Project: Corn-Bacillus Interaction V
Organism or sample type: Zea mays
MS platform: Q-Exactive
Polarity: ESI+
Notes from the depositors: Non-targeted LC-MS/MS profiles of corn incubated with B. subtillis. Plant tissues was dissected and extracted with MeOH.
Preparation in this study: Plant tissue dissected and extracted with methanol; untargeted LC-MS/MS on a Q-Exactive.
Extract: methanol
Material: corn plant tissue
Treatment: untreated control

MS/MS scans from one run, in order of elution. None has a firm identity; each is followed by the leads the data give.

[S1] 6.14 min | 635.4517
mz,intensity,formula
81.0701,32,
89.0598,51,
93.0708,22,
95.0856,43,C7H11+
109.1016,23,
117.0336,34,
121.1026,23,
133.0861,31,
145.0286,262,C9H5O2+
146.0314,28,
177.0548,999,C10H9O3+
178.0581,107,
447.3485,23,
617.4459,24,
Annotation: Tentatively COc1cc(C=CC(=O)OCCCCCCCCCCCCCCCCCCCCCCCC(=O)OCC(O)CO)ccc1O or a related isomer (C37H62O8, [M+H]+). Likely class: Cinnamic acids and derivatives. Confidence 0.52.
Structure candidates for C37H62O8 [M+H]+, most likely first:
- 24% COc1cc(C=CC(=O)OCCCCCCCCCCCCCCCCCCCCCCCC(=O)OCC(O)CO)ccc1O
- 3% COc1cc(C=CC(=O)OCC(O)COC(=O)CCCCCCCCCCCCCCCCCCCCCCCO)ccc1O (in silico)
- 73% none of these

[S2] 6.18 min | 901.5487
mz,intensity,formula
83.0858,32,
97.1013,28,
444.1891,25,
471.2195,47,
472.2286,27,
473.1988,40,
486.2034,27,
487.2095,29,
489.2259,35,
499.2130,195,
500.2207,77,
501.2340,56,C25H33N4O7+
517.2231,190,
518.2281,91,
527.2083,44,
529.2233,189,
530.2275,78,
531.2383,36,
535.2338,35,
545.2184,943,C33H29N4O4+
546.2214,389,
547.2263,53,
555.2029,49,
562.2222,26,
563.2324,47,C33H31N4O5+
573.2137,226,C34H29N4O5+
574.2172,95,
577.2458,27,
591.2621,35,
605.2399,999,C35H33N4O6+
606.2429,439,
607.2469,61,
621.2343,36,
622.2385,50,
623.2496,232,C35H35N4O7+
624.2527,97,
Annotation: Likely formula C55H72N4O7 ([M+H]+, ion C55H73N4O7+). Likely class: Tetrapyrroles and derivatives. Confidence 0.80.
Structure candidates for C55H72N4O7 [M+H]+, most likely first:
- 30% C=Cc1c(C)c2cc3nc(c4c5[nH]c(cc6nc(cc1[nH]2)C(C=O)=C6CC)c(C)c5C(=O)C4(O)C(=O)OC)C(CCC(=O)OCC=C(C)CCCC(C)CCCC(C)CCCC(C)C)C3C
- 70% none of these

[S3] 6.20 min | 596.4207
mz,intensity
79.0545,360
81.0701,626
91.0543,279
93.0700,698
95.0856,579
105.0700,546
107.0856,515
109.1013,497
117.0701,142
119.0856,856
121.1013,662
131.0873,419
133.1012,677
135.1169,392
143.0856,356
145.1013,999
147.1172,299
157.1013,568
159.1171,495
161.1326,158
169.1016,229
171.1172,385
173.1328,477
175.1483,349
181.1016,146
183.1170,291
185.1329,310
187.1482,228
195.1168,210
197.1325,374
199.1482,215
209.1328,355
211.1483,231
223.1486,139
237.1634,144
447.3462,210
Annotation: Fragments with one fitting formula: 173.1328 C13H17+, 171.1172 C13H15+, 169.1016 C13H13+, 161.1326 C12H17+, 159.1171 C12H15+, 157.1013 C12H13+, 147.1172 C11H15+, 145.1013 C11H13+, 143.0856 C11H11+, 135.1169 C10H15+, 133.1012 C10H13+, 119.0856 C9H11+, 117.0701 C9H9+, 109.1013 C8H13+, 107.0856 C8H11+, 105.0700 C8H9+, 95.0856 C7H11+, 93.0700 C7H9+, 91.0543 C7H7+, 81.0701 C6H9+, 79.0545 C6H7+.

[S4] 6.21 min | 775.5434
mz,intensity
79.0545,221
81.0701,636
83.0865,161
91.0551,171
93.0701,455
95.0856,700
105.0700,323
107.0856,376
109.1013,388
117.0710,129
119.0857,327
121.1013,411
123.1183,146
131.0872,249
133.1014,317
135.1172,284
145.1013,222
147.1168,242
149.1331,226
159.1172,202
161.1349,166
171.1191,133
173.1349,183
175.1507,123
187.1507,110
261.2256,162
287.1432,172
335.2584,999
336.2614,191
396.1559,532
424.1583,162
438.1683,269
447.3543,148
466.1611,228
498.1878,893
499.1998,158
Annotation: Fragments with one fitting formula: 159.1172 C12H15+, 149.1331 C11H17+, 147.1168 C11H15+, 145.1013 C11H13+, 135.1172 C10H15+, 133.1014 C10H13+, 119.0857 C9H11+, 109.1013 C8H13+, 107.0856 C8H11+, 105.0700 C8H9+, 95.0856 C7H11+, 93.0701 C7H9+, 91.0551 C7H7+, 81.0701 C6H9+, 79.0545 C6H7+.

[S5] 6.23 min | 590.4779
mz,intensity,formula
79.0544,133,C6H7+
81.0701,389,C6H9+
83.0857,122,C6H11+
91.0543,104,C7H7+
93.0699,216,C7H9+
95.0492,113,C6H7O+
95.0856,296,C7H11+
97.1021,93,C7H13+
105.0701,163,C8H9+
107.0855,179,C8H11+
109.0648,149,C7H9O+
109.1014,205,C8H13+
119.0856,182,C9H11+
121.1014,199,
123.1170,117,C9H15+
131.0872,111,
133.1013,232,C10H13+
135.1167,130,C10H15+
145.1012,170,C11H13+
147.1169,195,C11H15+
149.0963,106,C10H13O+
149.1348,80,
159.1169,105,C12H15+
163.1120,130,C11H15O+
165.1283,105,C11H17O+
173.1346,86,
257.1940,109,
263.2411,145,
275.2003,999,C18H27O2+
276.2034,216,
277.2160,347,C18H29O2+
293.2107,450,C18H29O3+
294.2131,120,
295.2263,389,C18H31O3+
296.2342,94,
555.4496,86,
Annotation: Likely formula C36H60O5 ([M+NH4]+, ion C36H64NO5+). This scan alone may not settle the call. Confidence 0.85.

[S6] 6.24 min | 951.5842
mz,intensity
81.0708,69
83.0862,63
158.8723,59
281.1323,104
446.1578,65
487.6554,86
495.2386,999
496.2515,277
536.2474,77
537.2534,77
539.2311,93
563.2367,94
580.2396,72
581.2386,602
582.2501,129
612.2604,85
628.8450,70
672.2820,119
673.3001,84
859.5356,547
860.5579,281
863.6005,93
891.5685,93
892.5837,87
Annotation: Fragments with one fitting formula: 83.0862 C6H11+, 81.0708 C6H9+.

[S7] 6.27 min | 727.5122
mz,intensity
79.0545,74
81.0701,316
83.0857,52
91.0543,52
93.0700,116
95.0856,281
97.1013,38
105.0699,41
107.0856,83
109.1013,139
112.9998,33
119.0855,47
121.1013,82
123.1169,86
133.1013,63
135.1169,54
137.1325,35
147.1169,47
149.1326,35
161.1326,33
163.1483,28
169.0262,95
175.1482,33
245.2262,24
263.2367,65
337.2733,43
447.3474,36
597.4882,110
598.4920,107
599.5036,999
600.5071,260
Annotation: Fragments with one fitting formula: 135.1169 C10H15+, 133.1013 C10H13+, 123.1169 C9H15+, 109.1013 C8H13+, 107.0856 C8H11+, 95.0856 C7H11+, 93.0700 C7H9+, 91.0543 C7H7+, 83.0857 C6H11+, 81.0701 C6H9+, 79.0545 C6H7+.

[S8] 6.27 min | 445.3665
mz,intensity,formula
81.0703,399,C6H9+
83.0859,415,C6H11+
85.1019,124,C6H13+
89.0607,243,
93.0704,127,C7H9+
95.0857,396,C7H11+
97.1022,340,C7H13+
105.0710,65,
107.0866,123,C8H11+
109.1014,383,C8H13+
111.0813,87,C7H11O+
111.1175,173,C8H15+
119.0867,64,
121.1024,102,
123.1174,55,C9H15+
125.1331,69,C9H17+
133.0875,91,
135.1180,92,
137.1339,56,
139.0755,999,C8H11O2+
140.0799,104,
149.1333,65,C11H17+
151.0768,81,
163.1501,95,
165.0566,194,
165.0934,276,
171.1180,77,
179.0726,256,
181.0522,258,
193.0890,202,
231.1420,54,
284.7625,64,
289.2915,79,
307.3036,88,
343.2340,54,
417.3817,86,
Annotation: Ion formula C29H49O3+; adduct and structure open. Likely class: Prenol lipids. This scan alone may not settle the call. Confidence 0.95.
Structure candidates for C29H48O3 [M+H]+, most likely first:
- 8% Cc1c(C)c2c(c(C)c1O)CC(=O)C(C)(CCCC(C)CCCC(C)CCCC(C)C)O2
- 6% Cc1c(C)c2c(c(C)c1O)CCC(C)(CCCC(C)CCCC(C)CCCC1(C)CO1)O2 (in silico)
- 3% Cc1c(C)c2c(c(C)c1O)CCC(C)(CCCC(C)CCCC(C)CCC1OC1(C)C)O2 (in silico)
- 83% none of these

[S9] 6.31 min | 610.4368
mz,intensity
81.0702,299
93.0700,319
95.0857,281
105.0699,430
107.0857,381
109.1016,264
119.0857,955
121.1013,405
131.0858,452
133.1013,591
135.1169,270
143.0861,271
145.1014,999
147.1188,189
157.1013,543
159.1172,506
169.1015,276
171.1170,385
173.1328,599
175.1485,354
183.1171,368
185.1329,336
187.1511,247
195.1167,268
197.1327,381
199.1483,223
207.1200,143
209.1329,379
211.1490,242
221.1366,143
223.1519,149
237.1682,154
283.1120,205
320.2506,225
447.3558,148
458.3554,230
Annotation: Fragments with one fitting formula: 173.1328 C13H17+, 171.1170 C13H15+, 169.1015 C13H13+, 159.1172 C12H15+, 157.1013 C12H13+, 145.1014 C11H13+, 143.0861 C11H11+, 135.1169 C10H15+, 133.1013 C10H13+, 131.0858 C10H11+, 119.0857 C9H11+, 109.1016 C8H13+, 107.0857 C8H11+, 105.0699 C8H9+, 95.0857 C7H11+, 93.0700 C7H9+, 81.0702 C6H9+.

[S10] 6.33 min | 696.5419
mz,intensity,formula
79.0545,27,
81.0701,55,C6H9+
83.0857,22,
91.0545,23,
93.0700,41,C7H9+
94.0652,43,C6H8N+
95.0857,69,C7H11+
96.0816,23,
105.0698,27,
107.0856,29,
109.1013,33,
119.0856,106,C9H11+
121.1013,43,
133.1013,32,
135.1168,28,
233.2304,21,
245.2262,40,
250.2528,55,C17H32N+
262.2528,999,C18H32N+
263.2565,209,
272.2583,36,
280.2628,62,C18H34NO+
516.4767,144,C34H62NO2+ loss of C6H12O6
517.4810,66,
518.4924,59,C34H64NO2+ loss of C6H10O6
534.4868,36,
599.5040,46,C39H67O4+ loss of CH7NO4
600.5081,24,
696.5458,23,precursor
Annotation: A weak lead: HexCer 34:3;O2, C40H73NO8, [M+H]+. Confidence 0.55.

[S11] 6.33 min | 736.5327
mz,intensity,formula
75.0449,6,C3H7O2+
81.0707,8,C6H9+
95.0862,9,C7H11+
134.9829,8,
320.2600,8,C20H34NO2+
482.3185,19,
623.5026,8,
637.3727,5,
736.5342,999,precursor
Annotation: Best ion formula, uncertain: C40H75NNaO9+. Likely class: Sphingolipids. This scan alone may not settle the call. Confidence 0.87.

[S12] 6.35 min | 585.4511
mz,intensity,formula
79.0552,173,C6H7+
81.0702,496,C6H9+
91.0542,203,C7H7+
93.0701,382,C7H9+
95.0491,316,C6H7O+
95.0856,512,C7H11+
105.0700,368,C8H9+
107.0856,422,C8H11+
109.0649,278,C7H9O+
109.1013,572,C8H13+
119.0856,571,C9H11+
121.1013,463,
123.0820,132,
123.1170,230,C9H15+
131.0871,167,
133.1015,354,C10H13+
135.1170,268,C10H15+
137.0979,155,
143.0871,140,
145.1015,405,C11H13+
147.1172,301,C11H15+
151.1140,129,
157.1015,294,C12H13+
159.1171,230,C12H15+
161.1344,162,
165.1278,999,C11H17O+
169.1037,142,
171.1174,198,C13H15+
173.1348,154,
175.1507,182,
177.1666,135,
205.1621,139,
261.2214,186,C18H29O+
275.2009,247,C18H27O2+
307.2319,128,
447.3538,135,
Annotation: Best ion formula, uncertain: C37H61O5+.

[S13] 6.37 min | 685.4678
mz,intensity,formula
79.0552,22,C6H7+
81.0702,99,C6H9+
82.0117,13,
83.0861,15,C6H11+
85.1019,21,C6H13+
89.0604,15,
93.0709,61,C7H9+
95.0858,96,C7H11+
97.1023,14,
101.0721,86,
107.0862,51,C8H11+
109.1019,48,C8H13+
121.1020,27,
123.1181,27,
131.0869,15,
133.1018,15,C10H13+
135.1174,16,C10H15+
144.1362,14,
147.1183,12,
159.1186,19,
161.1335,15,C12H17+
166.9747,13,
169.0276,25,
196.8456,12,
200.9184,14,
239.0977,14,
261.2248,26,
313.2763,22,
317.2504,22,
447.3499,13,
573.4919,127,
574.2819,14,
574.5025,58,
685.4654,999,precursor
Annotation: Best ion formula, uncertain: C41H65O8+. This ion alone may not settle the call. Confidence 0.90.

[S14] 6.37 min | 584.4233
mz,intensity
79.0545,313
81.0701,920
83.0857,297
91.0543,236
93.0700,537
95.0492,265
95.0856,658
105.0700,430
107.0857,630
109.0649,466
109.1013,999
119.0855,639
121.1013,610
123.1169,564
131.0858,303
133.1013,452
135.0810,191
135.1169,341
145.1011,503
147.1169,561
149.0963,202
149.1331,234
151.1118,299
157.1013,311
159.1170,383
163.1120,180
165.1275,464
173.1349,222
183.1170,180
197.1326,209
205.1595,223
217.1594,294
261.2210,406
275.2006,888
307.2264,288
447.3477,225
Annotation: Formula candidates: C36H59NO3P+ (100% of fragment height). Fragments with one fitting formula: 165.1275 C11H17O+, 163.1120 C11H15O+, 159.1170 C12H15+, 157.1013 C12H13+, 149.1331 C11H17+, 149.0963 C10H13O+, 147.1169 C11H15+, 145.1011 C11H13+, 135.1169 C10H15+, 135.0810 C9H11O+, 133.1013 C10H13+, 131.0858 C10H11+, 123.1169 C9H15+, 119.0855 C9H11+, 109.1013 C8H13+, 109.0649 C7H9O+, 107.0857 C8H11+, 105.0700 C8H9+, 95.0856 C7H11+, 93.0700 C7H9+, 91.0543 C7H7+, 83.0857 C6H11+, 81.0701 C6H9+, 79.0545 C6H7+.

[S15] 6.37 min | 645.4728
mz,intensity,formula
75.0444,41,C3H7O2+
145.0285,184,C9H5O2+
177.0548,999,C10H9O3+
178.0582,117,
305.2160,20,
645.4742,33,precursor
Annotation: Best ion formula, uncertain: C39H65O7+. Confidence 0.87.

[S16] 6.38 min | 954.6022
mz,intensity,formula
79.0549,100,C6H7+
81.0701,427,C6H9+
83.0863,99,C6H11+
85.0293,126,C4H5O2+
91.0552,114,C7H7+
93.0700,201,C7H9+
95.0857,381,C7H11+
105.0710,150,C8H9+
107.0858,214,C8H11+
109.1024,214,
119.0868,150,
121.1013,222,
123.1182,112,
127.0396,73,C6H7O3+
131.0871,122,
133.1028,139,
135.1173,212,C10H15+
145.0512,95,
145.1031,139,
147.1190,160,
149.1349,136,
159.1191,143,
161.1324,177,C12H17+
163.1501,56,
187.1499,82,
259.2086,102,
261.2253,201,
335.2580,999,C21H35O3+
336.2635,194,
337.2732,272,
447.3514,84,
611.1913,119,
612.1952,149,
613.4952,123,
643.2096,80,
644.2147,90,
Annotation: Best ion formula, uncertain: C49H90NNaO13P+. This ion alone may not settle the call. Confidence 0.70.
